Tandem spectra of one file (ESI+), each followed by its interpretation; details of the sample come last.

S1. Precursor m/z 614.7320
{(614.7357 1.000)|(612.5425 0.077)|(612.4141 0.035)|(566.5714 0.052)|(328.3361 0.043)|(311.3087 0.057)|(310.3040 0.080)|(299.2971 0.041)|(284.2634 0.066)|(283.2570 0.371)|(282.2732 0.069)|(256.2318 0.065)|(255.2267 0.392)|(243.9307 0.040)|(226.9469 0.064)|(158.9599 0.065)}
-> Reads as inorganic or metal-containing ion. A better scan would help confirm this. Estimated probability 0.70. Eluted at 588 s.

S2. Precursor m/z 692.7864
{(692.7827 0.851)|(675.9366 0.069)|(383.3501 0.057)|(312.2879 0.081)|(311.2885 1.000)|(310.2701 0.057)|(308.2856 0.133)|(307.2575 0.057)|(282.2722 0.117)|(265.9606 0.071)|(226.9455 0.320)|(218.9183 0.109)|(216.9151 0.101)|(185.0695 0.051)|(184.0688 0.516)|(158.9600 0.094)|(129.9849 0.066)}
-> Reads as inorganic or metal-containing ion. A better scan would help confirm this. Estimated probability 0.78. Eluted at 588 s.

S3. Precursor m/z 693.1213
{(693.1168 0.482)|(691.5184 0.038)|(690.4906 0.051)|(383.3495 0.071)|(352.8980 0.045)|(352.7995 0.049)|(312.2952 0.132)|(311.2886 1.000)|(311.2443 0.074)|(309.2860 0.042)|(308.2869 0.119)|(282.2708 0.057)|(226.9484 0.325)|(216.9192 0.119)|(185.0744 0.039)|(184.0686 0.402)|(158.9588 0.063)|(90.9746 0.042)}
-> Reads as inorganic or metal-containing ion. A better scan would help confirm this. Estimated probability 0.78. Eluted at 590 s.

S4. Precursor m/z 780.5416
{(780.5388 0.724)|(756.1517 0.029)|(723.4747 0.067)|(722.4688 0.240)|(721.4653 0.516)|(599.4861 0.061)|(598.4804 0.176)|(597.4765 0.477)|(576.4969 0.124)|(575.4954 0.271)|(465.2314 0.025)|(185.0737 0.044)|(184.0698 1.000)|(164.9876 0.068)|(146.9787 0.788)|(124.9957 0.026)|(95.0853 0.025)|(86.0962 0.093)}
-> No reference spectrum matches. No formula scored well. Losses from the precursor: C3H9N to 721.4653. Small ions: 86.0962 C5H12N+. Eluted at 591 s.

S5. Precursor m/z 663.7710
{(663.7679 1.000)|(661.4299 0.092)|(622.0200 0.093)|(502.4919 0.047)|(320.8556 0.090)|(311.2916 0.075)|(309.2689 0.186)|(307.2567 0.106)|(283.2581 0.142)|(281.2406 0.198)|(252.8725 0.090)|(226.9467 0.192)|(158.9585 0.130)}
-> Reads as inorganic or metal-containing ion. A better scan would help confirm this. Estimated probability 0.76. Eluted at 596 s.

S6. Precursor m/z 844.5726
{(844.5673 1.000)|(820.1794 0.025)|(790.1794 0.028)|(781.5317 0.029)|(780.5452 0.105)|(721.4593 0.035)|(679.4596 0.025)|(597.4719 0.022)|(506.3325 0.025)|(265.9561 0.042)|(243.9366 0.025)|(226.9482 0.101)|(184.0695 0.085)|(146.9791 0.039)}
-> Tentative composition C45H83NO11P+. A better scan would help confirm this. Eluted at 601 s.

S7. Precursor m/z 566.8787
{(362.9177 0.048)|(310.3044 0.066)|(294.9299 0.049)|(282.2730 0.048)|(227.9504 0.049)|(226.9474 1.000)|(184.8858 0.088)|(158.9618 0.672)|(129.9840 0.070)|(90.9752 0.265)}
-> Reads as inorganic or metal-containing ion. Estimated probability 0.80. Eluted at 604 s.

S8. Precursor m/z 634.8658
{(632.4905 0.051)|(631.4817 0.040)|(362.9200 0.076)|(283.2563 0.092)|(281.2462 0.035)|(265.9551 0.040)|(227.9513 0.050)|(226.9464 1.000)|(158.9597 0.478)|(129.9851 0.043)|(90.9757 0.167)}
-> Reads as inorganic or metal-containing ion. Estimated probability 0.80. Eluted at 609 s.

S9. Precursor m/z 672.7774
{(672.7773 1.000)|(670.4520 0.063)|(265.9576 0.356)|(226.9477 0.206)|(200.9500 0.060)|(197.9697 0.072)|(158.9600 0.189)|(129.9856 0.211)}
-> Reads as inorganic or metal-containing ion. Estimated probability 0.80. Eluted at 627 s.

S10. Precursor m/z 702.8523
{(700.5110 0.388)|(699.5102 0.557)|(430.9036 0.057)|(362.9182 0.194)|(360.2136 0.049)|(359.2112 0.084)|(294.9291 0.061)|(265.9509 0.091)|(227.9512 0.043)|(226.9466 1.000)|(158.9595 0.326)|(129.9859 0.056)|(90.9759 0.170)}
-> Probably not a sample metabolite as such: salt cluster ion, C7H14O21P2Na9+. A better scan would help confirm this. Estimated probability 0.78. Eluted at 628 s.

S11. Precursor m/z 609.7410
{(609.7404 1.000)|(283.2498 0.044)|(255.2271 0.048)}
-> Reads as inorganic or metal-containing ion. A better scan would help confirm this. Estimated probability 0.75. Eluted at 629 s.

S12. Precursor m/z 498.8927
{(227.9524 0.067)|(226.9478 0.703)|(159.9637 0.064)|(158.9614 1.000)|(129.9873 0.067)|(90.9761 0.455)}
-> Reads as inorganic or metal-containing ion. Estimated probability 0.80. Eluted at 636 s.

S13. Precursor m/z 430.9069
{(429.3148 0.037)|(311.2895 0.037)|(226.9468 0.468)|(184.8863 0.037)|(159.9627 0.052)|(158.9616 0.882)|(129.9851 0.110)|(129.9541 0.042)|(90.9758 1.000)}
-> Reads as inorganic or metal-containing ion. Estimated probability 0.80. Eluted at 638 s.

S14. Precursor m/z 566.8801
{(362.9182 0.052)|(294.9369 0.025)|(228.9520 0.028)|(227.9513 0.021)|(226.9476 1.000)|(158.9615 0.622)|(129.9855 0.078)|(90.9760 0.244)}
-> Reads as inorganic or metal-containing ion. Estimated probability 0.80. Eluted at 638 s.

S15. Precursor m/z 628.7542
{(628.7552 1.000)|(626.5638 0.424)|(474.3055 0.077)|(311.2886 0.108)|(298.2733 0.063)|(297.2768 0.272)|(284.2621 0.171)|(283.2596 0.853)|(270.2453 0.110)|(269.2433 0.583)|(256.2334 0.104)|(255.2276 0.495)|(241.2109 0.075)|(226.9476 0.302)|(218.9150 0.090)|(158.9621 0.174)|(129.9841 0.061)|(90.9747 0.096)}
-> Reads as inorganic or metal-containing ion. A better scan would help confirm this. Estimated probability 0.78. Eluted at 646 s.

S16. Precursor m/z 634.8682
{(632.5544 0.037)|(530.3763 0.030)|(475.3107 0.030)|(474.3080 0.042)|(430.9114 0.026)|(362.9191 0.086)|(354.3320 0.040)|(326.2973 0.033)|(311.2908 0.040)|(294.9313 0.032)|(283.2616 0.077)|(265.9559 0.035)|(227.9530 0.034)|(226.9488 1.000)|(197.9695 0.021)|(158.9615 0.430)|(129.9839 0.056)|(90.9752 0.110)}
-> Reads as inorganic or metal-containing ion. Estimated probability 0.80. Eluted at 647 s.

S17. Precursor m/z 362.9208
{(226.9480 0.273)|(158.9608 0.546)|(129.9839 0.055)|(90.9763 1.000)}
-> Reads as inorganic or metal-containing ion. Estimated probability 0.80. Eluted at 651 s.

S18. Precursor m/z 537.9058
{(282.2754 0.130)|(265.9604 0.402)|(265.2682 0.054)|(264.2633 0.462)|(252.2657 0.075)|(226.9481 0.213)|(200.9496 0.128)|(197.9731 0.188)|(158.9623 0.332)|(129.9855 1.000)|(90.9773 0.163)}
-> Reads as inorganic or metal-containing ion. Estimated probability 0.80. Eluted at 660 s.

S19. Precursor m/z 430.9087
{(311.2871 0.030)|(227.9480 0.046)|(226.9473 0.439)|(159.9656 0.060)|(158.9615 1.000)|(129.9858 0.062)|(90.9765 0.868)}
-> Reads as inorganic or metal-containing ion. Estimated probability 0.80. Eluted at 668 s.

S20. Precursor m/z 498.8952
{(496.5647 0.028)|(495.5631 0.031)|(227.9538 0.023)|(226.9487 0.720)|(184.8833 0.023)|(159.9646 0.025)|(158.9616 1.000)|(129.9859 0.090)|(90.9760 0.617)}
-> Reads as inorganic or metal-containing ion. Estimated probability 0.80. Eluted at 668 s.

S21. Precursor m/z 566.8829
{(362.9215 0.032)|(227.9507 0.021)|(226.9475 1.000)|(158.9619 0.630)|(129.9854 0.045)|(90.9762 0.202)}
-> Reads as inorganic or metal-containing ion. Estimated probability 0.80. Eluted at 669 s.

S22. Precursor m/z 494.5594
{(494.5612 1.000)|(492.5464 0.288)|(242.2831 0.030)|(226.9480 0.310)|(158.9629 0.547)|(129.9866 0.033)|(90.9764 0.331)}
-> Reads as inorganic or metal-containing ion. A better scan would help confirm this. Estimated probability 0.77. Eluted at 676 s.

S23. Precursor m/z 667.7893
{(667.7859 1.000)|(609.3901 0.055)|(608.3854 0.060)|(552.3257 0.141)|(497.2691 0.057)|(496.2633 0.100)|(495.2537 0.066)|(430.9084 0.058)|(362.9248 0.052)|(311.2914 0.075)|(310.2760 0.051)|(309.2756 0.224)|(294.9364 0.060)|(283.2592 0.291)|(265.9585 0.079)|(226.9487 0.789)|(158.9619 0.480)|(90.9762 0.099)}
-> Reads as inorganic or metal-containing ion. A better scan would help confirm this. Estimated probability 0.78. Eluted at 678 s.

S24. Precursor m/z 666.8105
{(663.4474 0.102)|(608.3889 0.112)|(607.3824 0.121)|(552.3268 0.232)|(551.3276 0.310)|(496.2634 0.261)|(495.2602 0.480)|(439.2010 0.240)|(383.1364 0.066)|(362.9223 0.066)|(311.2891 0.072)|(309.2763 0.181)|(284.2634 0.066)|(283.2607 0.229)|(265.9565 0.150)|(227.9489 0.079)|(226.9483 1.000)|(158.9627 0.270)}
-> Reads as inorganic or metal-containing ion. A better scan would help confirm this. Estimated probability 0.72. Eluted at 678 s.

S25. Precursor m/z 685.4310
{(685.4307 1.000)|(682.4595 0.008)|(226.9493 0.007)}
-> Composition C42H63NaO4P+; not identified further. This ion alone may not settle the call. Eluted at 679 s.

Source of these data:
Sample origin: Mus musculus
MS platform: impact
Preparation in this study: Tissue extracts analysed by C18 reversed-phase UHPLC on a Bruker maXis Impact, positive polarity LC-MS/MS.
Method: C18 RP-UHPLC positive maXis Impact
Material: uterus
Treatment: GBS colonization
Accession: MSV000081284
